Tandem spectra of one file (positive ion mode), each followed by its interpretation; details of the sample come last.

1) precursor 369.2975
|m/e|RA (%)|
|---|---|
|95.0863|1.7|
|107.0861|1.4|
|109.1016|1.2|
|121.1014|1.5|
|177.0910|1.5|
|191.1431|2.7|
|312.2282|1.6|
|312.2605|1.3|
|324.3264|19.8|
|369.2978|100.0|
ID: Composition C20H42NaO4+; not identified further. This ion alone may not settle the call. It comes off at 11.3 min.

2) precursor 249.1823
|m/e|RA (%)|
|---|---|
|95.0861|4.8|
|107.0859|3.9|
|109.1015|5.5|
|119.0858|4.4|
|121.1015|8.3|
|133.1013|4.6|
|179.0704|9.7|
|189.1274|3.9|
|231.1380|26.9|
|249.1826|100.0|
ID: Best ion formula, uncertain: C14H26NaO2+. Confidence 0.75. It comes off at 9.6 min.

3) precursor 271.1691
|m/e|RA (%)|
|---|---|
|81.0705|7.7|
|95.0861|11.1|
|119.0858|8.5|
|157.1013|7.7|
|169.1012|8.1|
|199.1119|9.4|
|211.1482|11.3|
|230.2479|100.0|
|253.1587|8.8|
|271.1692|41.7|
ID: Losses from the precursor: C2H4O2 to 211.1482. Composition C18H23O2+; not identified further. Some main peaks are unassigned, so the spectrum may be mixed. It comes off at 9.8 min.

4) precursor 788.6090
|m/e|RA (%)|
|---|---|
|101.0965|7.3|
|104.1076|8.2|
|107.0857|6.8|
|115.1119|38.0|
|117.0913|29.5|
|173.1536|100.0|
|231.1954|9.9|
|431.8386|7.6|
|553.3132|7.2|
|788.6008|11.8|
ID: Likely formula C40H82O13 ([M+NH4]+, ion C40H86NO13+). Class: Organooxygen compounds. Confidence 0.85. It comes off at 11.2 min.
Possible structures for C40H82O13 [M+NH4]+ (probability): CCCCOCC(C)OCC(C)OCC(C)OCC(C)OCC(C)OCC(C)OCC(C)OCC(C)OCC(C)OCC(C)OCC(C)OCC(C)O, p=0.49 | CCCCOC(C)COC(C)COC(C)COC(C)COC(C)COC(C)COC(C)COC(C)COC(C)COC(C)COC(C)COC(C)CO, p=0.15 | something else, p=0.36

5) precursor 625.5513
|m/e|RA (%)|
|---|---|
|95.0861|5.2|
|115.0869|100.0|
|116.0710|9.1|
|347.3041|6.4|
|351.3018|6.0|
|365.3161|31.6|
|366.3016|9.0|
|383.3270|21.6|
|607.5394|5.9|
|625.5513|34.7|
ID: Likely formula C37H72N2O5 ([M+H]+, ion C37H73N2O5+). Class: Carboxylic acids and derivatives. Confidence 0.99. It comes off at 11.3 min.
Possible structures for C37H72N2O5 [M+H]+ (probability): Ornithine-containing lipid, CC(C)CCCCCCCCCCCC(=O)OC(CCCCCCCCCCCC(C)C)CC(=O)NC(CCCN)C(=O)O, p=0.14 | CCCCCCCCCCCCCCCC(=O)OC(CCCCCCCC)CCCCCCC(=O)NC(CCCN)C(=O)O, p=0.04 | something else, p=0.82

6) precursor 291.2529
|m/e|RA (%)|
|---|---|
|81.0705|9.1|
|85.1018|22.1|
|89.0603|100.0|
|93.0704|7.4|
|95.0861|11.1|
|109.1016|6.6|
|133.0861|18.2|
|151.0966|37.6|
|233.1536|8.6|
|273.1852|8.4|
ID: Best ion formula, uncertain: C16H35O4+. This scan alone may not settle the call. Confidence 0.78. It comes off at 10.3 min.

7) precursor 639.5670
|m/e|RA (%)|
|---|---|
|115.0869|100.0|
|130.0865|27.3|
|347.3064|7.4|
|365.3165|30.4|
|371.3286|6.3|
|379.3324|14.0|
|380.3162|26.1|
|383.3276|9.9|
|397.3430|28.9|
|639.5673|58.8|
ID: [M+H]+ of C38H74N2O5; a weak lead is 5-amino-2-(7-icosanoyloxytridecanoylamino)pentanoic acid, CCCCCCCCCCCCCCCCCCCC(=O)OC(CCCCCC)CCCCCC(=O)NC(CCCN)C(=O)O or something close to it. Class: Carboxylic acids and derivatives. Confidence 0.53. It comes off at 13.0 min.

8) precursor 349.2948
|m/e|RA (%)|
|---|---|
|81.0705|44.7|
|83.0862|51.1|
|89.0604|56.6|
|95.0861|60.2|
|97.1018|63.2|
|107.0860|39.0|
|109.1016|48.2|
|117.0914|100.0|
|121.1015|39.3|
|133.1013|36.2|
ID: Likely formula C19H40O5 ([M+H]+, ion C19H41O5+). Class: Organooxygen compounds. Confidence 0.89. It comes off at 10.5 min.
Possible structures for C19H40O5 [M+H]+ (probability): CCCCCCCCOCC(C)OCC(C)OCC(C)OCCO (in silico), p=0.10 | something else, p=0.90

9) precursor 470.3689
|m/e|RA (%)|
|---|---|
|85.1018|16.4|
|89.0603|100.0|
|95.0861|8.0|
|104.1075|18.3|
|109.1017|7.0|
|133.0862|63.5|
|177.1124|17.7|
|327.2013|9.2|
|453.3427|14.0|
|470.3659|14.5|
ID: Losses from the precursor: NH3 to 453.3427. Tentatively CCCCCCCCCOCCOCCOCCOCCOCCOCCOCCO (C23H48O8, [M+NH4]+). Class: Organooxygen compounds. Confidence 0.58. It comes off at 10.0 min.
Possible structures for C23H48O8 [M+NH4]+ (probability): CCCCCCCCCOCCOCCOCCOCCOCCOCCOCCO, p=0.58 | something else, p=0.42

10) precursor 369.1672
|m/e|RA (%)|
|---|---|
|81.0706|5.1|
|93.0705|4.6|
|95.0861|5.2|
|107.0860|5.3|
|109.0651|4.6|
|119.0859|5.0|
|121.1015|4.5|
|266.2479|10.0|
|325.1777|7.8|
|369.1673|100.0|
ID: Losses from the precursor: CO2 to 325.1777. Likely formula C20H26O5 ([M+Na]+, ion C20H26NaO5+). Confidence 0.94. It comes off at 9.2 min.

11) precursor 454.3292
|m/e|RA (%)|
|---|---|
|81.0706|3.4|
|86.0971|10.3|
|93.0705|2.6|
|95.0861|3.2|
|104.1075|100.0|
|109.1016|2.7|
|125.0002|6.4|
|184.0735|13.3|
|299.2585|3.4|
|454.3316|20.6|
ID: Probably LPC O-14:0, C22H48NO6P, as [M+H]+. Confidence 0.73. It comes off at 9.9 min.

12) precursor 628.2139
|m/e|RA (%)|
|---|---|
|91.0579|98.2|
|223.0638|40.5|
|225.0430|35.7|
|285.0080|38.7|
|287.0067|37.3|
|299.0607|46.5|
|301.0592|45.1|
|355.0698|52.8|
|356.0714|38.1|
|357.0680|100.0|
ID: Likely siloxane background ion. Confidence 0.95. It comes off at 13.0 min.

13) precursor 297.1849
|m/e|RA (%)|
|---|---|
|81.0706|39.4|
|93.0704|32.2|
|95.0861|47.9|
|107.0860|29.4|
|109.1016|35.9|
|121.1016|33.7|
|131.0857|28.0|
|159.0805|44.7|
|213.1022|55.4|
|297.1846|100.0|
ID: Composition C20H25O2+; not identified further. Confidence 0.98. It comes off at 9.9 min.

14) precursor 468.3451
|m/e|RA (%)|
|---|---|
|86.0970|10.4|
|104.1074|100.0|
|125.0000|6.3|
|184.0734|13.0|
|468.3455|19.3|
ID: Probably LPC O-15:0, C23H50NO6P, as [M+H]+. Confidence 0.84. It comes off at 10.1 min.

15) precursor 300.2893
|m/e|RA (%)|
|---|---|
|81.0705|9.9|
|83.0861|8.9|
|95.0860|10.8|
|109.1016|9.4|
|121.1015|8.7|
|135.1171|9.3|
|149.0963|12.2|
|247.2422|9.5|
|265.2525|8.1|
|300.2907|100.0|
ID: Losses from the precursor: H2O + NH3 to 265.2525. Composition C18H38NO2+; not identified further. Confidence 1.00. It comes off at 9.1 min.

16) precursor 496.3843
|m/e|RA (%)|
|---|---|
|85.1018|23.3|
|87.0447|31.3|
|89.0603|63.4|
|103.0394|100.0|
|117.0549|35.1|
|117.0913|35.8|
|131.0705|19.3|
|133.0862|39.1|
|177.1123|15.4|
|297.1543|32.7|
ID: Likely formula C25H50O8 ([M+NH4]+, ion C25H54NO8+). Class: Carboxylic acids and derivatives. Confidence 0.87. It comes off at 10.9 min.

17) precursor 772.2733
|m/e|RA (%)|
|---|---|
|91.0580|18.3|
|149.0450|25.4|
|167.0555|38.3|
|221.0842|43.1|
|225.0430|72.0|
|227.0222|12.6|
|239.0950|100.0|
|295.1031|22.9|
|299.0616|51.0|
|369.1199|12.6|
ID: Likely siloxane background ion. Confidence 0.95. It comes off at 12.0 min.

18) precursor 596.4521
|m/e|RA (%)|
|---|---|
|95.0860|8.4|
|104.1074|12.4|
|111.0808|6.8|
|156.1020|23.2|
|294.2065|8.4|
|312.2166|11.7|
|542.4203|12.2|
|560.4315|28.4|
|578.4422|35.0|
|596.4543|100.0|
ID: Losses from the precursor: H2O to 578.4422, 2 H2O to 560.4315, 3 H2O to 542.4203. Composition C34H62NO7+; not identified further. This scan alone may not settle the call. Confidence 0.90. It comes off at 10.0 min.

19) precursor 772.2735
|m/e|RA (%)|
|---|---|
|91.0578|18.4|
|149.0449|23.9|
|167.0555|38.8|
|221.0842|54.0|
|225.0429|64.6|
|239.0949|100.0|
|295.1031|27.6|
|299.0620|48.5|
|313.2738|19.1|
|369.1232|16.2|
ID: Likely siloxane background ion. Confidence 0.95. It comes off at 12.5 min.

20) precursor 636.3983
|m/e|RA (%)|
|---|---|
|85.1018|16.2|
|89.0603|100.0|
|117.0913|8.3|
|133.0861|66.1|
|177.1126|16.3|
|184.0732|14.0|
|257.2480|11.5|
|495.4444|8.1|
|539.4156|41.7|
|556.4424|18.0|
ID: Losses from the precursor: SO3 to 556.4424. [M+NH4]+ of C28H58O12S; a weak lead is CCCCCCCCCCCCOCCOCCOCCOCCOCCOCCOCCOCCOS(=O)(=O)O or something close to it. Class: Organic sulfuric acids and derivatives. Confidence 0.69. It comes off at 10.4 min.
Possible structures for C28H58O12S [M+NH4]+ (probability): CCCCCCCCCCCCOCCOCCOCCOCCOCCOCCOCCOCCOS(=O)(=O)O, p=0.69 | something else, p=0.31

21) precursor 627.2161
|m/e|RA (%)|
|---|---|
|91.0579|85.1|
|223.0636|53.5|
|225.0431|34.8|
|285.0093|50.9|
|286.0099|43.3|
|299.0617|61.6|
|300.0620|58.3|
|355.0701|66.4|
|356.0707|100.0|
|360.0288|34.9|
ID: Likely siloxane background ion. Confidence 0.95. It comes off at 13.0 min.

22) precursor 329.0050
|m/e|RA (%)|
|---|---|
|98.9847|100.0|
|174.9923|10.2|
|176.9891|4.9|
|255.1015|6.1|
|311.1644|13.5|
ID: Best ion formula, uncertain: C9H19Cl3O4P+. What was isolated is the M+2 isotope of that ion. It comes off at 9.4 min.

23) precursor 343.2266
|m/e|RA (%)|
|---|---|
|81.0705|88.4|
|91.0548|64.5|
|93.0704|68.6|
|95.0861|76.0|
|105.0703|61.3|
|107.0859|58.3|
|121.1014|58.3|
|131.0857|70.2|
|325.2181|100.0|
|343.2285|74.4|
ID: Composition C22H31O3+; not identified further. Confidence 1.00. It comes off at 9.7 min.

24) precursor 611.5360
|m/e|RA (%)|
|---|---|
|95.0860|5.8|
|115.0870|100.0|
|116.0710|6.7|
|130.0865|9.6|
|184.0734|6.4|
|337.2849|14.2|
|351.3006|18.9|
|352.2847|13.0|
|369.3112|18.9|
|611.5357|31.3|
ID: [M+H]+ of C36H70N2O5; a weak lead is 5-amino-2-(7-octadecanoyloxytridecanoylamino)pentanoic acid, CCCCCCCCCCCCCCCCCC(=O)OC(CCCCCC)CCCCCC(=O)NC(CCCN)C(=O)O or something close to it. Class: Carboxylic acids and derivatives. Confidence 0.53. It comes off at 10.4 min.

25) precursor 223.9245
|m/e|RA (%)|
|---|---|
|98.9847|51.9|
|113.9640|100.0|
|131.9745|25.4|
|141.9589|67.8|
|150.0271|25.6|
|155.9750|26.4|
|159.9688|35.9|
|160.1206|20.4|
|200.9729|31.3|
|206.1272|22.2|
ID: Formula: undetermined. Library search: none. It comes off at 9.1 min.

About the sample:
Organism listed for the study: Lingulodinium
Mass spectrometer: Q Exactive
Run details: material: seawater dissolved organic matter (PPL extracted); method: positive mode; setting: coastal pier, red tide bloom
Project: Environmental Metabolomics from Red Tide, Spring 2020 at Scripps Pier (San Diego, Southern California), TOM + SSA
Keywords: DOM, TOM, Environmental Metabolomics, Sea Spray Aerosols, Red Tide, Dinoflagelate
Repository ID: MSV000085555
